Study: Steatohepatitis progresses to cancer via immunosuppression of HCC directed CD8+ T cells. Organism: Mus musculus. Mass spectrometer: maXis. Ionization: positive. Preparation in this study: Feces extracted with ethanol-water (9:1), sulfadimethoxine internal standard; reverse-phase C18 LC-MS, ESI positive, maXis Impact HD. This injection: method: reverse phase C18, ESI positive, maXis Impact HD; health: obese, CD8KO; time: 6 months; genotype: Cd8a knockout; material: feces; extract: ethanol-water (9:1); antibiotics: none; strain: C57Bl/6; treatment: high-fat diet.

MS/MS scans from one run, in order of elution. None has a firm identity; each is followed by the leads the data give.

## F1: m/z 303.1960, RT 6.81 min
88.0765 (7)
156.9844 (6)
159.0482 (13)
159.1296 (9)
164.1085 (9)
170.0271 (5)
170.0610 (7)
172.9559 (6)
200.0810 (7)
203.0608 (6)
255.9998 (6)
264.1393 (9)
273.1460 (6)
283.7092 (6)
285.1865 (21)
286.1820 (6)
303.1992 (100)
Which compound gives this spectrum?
Neutral losses: H2O to 285.1865. Small ions: 88.0765 C4H10NO+. Formula: undetermined. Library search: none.

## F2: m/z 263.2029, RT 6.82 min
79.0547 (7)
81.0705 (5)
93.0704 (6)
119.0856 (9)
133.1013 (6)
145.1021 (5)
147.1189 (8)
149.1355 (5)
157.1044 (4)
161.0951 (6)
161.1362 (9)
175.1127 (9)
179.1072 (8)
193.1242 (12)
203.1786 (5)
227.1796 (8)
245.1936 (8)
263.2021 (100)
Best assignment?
Neutral losses: H2O to 245.1936. A weak lead: FA 17:3;O, C17H28O3, [M+H-H2O]+.

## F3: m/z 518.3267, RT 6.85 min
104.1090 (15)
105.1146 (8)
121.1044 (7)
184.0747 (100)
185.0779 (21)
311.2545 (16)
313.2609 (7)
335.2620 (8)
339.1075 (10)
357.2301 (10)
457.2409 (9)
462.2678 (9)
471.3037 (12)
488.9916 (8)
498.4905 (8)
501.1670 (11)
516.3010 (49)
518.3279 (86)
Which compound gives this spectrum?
A weak lead: LPC 18:3, C26H48NO7P, [M+H]+.
